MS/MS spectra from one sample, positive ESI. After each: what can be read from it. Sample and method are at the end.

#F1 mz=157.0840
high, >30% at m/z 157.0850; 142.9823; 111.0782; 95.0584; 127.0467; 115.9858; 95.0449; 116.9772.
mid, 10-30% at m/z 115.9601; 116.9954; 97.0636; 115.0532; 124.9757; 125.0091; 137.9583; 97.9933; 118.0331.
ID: Ion formula probably C8H13O3+. This scan alone may not settle the call. Some main peaks are unassigned, so the spectrum may be mixed. RT = 91 s

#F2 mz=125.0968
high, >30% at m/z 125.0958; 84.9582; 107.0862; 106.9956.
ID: Ion formula probably C8H13O+. Another ion of the same compound would help confirm this. RT = 110 s

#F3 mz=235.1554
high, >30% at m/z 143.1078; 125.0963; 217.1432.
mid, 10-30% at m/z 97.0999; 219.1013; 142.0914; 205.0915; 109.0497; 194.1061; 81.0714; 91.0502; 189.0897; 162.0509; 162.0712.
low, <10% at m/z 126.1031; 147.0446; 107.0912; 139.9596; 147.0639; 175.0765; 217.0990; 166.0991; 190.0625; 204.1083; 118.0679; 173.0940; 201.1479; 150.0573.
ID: Ion formula probably C11H23O5+. RT = 167 s.
Fragment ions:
217.1432 = C11H21O4+ (H2O lost)
147.0639 = C6H11O4+ (C5H12O lost)
143.1078 = C8H15O2+ (C3H8O3 lost)
125.0963 = C8H13O+ (C3H10O4 lost)
109.0497 = C3H9O4+ (C8H14O lost)
97.0999 = C7H13+ (C4H10O5 lost)
81.0714 = C6H9+ (C5H14O5 lost)

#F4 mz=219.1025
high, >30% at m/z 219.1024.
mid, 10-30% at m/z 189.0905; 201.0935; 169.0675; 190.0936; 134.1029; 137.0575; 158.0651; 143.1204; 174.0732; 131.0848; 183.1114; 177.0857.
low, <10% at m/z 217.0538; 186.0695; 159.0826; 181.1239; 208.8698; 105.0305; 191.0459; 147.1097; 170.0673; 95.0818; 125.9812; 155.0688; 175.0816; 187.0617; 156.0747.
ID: Ion formula probably C13H15O3+. RT = 171 s

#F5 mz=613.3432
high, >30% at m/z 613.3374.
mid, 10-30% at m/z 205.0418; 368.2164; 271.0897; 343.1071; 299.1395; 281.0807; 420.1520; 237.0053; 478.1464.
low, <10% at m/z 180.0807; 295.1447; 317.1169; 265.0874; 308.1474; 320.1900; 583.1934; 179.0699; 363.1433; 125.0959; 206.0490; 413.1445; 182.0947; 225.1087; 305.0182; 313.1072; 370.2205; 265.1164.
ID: Ion formula probably C26H54NaO14+. Another ion of the same compound would help confirm this. RT = 174 s

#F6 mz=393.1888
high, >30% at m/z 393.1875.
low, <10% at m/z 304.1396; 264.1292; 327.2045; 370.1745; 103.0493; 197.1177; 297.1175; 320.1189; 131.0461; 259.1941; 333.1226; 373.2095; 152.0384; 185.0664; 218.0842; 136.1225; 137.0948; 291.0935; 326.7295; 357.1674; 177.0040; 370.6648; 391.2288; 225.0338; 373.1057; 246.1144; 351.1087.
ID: Ion formula probably C19H30NaO7+. Another ion of the same compound would help confirm this. RT = 184 s

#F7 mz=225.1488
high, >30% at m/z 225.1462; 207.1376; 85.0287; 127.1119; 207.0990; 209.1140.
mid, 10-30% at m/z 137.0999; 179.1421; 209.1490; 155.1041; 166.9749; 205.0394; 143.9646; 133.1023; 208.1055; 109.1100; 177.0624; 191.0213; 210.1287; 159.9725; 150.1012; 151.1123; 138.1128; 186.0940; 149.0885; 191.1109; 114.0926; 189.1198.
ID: Ion formula probably C13H21O3+. Some main peaks are unassigned, so the spectrum may be mixed. RT = 192 s

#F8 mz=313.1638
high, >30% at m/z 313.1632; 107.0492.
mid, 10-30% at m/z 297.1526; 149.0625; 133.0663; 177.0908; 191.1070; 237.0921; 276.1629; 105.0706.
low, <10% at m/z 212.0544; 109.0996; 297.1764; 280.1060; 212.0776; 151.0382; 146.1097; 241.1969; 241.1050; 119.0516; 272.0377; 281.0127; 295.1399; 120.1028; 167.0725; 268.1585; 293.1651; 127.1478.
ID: Ion formula probably C14H26NaO6+. Another ion of the same compound would help confirm this. RT = 198 s

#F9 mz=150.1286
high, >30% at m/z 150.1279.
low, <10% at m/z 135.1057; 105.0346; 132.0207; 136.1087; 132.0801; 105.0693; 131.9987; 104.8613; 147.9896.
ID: Ion formula probably C10H16N+. RT = 204 s

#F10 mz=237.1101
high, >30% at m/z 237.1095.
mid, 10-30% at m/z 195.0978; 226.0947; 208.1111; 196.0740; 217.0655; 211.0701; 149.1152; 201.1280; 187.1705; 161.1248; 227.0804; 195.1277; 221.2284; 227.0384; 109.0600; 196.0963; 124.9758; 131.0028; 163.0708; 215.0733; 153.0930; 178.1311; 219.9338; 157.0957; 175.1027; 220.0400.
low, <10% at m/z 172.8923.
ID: Ion formula probably C11H18NaO4+. Another ion of the same compound would help confirm this. Some main peaks are unassigned, so the spectrum may be mixed. RT = 232 s

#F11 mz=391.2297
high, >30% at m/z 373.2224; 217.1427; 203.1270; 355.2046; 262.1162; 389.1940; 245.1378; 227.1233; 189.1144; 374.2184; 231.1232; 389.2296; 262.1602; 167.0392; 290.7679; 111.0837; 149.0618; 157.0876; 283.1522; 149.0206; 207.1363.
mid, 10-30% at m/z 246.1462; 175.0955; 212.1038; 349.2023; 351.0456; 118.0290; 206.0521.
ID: Ion formula probably C19H35O8+. This spectrum alone may not be enough to confirm it. RT = 237 s

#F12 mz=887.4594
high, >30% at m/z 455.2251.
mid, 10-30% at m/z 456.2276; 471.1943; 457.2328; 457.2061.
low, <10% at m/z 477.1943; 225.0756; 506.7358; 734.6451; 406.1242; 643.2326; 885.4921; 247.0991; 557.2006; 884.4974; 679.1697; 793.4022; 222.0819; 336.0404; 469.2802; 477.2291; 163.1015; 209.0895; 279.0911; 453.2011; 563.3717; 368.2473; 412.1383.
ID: Ion formula probably C42H72NaO18+. RT = 266 s.
Fragment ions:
247.0991 = C14H15O4+

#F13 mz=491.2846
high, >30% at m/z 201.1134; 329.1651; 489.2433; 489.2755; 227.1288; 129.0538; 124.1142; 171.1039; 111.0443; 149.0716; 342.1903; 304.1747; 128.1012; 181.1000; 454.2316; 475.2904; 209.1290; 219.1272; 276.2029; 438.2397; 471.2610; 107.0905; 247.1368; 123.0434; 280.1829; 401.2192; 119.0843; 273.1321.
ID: Ion formula probably C24H43O10+. This scan alone may not settle the call. Some main peaks are unassigned, so the spectrum may be mixed. RT = 269 s

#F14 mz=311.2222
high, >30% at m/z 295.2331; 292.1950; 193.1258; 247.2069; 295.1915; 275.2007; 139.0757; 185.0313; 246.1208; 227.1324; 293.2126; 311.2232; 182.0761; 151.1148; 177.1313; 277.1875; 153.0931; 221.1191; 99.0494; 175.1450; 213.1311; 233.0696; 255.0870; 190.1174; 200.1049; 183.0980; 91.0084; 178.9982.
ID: Ion formula probably C18H31O4+. Some main peaks are unassigned, so the spectrum may be mixed. RT = 277 s

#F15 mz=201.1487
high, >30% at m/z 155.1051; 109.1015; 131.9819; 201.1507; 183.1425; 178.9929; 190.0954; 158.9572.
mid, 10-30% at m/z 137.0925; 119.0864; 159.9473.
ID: Ion formula probably C11H21O3+. RT = 288 s

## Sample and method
Organism or sample type: Homo sapiens
Mass spectrometer: maXis
Study design: Molecular traces left on hands and phones were sampled from volunteers, repeated 4 months after a first collection. The study asks how stable personal skin and lifestyle chemistry is on hands and phones over time.
Time: 4 months after first collection (Time2)
Extract: ethanol-water (1:1)
Method: maXis Impact, ESI positive
Material: phone surface swab
Study: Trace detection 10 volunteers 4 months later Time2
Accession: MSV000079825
